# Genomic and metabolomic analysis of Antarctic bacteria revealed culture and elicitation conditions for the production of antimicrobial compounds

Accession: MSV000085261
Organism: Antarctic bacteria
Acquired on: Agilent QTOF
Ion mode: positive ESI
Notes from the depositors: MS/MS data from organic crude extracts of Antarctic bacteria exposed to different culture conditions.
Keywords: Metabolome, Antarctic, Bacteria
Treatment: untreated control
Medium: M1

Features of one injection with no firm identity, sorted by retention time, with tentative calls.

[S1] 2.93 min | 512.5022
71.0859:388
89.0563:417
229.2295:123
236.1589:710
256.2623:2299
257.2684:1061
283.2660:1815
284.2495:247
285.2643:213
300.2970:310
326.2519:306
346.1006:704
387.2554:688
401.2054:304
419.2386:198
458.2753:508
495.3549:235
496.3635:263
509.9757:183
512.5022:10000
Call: Best ion formula, uncertain: C32H66NO3+.

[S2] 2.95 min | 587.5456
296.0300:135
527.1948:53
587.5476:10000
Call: Best ion formula, uncertain: C36H72N2NaO2+. Another ion of the same compound would help confirm this.

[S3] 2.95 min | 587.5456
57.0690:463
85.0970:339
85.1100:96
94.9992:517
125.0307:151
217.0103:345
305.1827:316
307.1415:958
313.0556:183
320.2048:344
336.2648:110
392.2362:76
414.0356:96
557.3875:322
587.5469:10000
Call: Best ion formula, uncertain: C36H72N2NaO2+. Another ion of the same compound would help confirm this.

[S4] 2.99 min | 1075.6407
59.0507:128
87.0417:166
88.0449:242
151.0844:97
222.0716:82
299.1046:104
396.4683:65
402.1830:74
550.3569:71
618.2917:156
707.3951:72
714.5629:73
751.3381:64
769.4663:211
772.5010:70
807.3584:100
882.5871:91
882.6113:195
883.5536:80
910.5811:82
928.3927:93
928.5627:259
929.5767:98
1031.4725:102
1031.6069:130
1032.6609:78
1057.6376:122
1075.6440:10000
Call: Precursor loses H2O to 1057.6376, C6H10O4 to 929.5767.

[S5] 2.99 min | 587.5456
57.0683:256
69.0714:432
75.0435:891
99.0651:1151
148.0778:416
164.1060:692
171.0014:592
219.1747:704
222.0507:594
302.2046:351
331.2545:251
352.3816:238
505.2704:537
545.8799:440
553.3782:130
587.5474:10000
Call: Best ion formula, uncertain: C36H72N2NaO2+. Another ion of the same compound would help confirm this.

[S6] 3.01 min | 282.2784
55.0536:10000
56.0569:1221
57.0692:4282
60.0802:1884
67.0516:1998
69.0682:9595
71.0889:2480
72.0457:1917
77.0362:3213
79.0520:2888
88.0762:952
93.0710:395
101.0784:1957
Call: C18H36NO+; most likely C18H35NO as [M+H]+. No structure assigned. Likely class: Fatty Acyls.
Assigned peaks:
55.0536 C4H7+
57.0692 C4H9+
60.0802 C3H10N+
69.0682 C5H9+
72.0457 C3H6NO+
88.0762 C4H10NO+ (C14H26 lost)

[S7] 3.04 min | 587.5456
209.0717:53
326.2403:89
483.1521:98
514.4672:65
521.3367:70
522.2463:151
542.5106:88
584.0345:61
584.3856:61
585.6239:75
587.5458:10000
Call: Composition C36H72N2NaO2+; not identified further. Another ion of the same compound would help confirm this.

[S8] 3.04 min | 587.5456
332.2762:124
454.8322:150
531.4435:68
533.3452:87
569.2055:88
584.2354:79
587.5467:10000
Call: Composition C36H72N2NaO2+; not identified further. Another ion of the same compound would help confirm this.
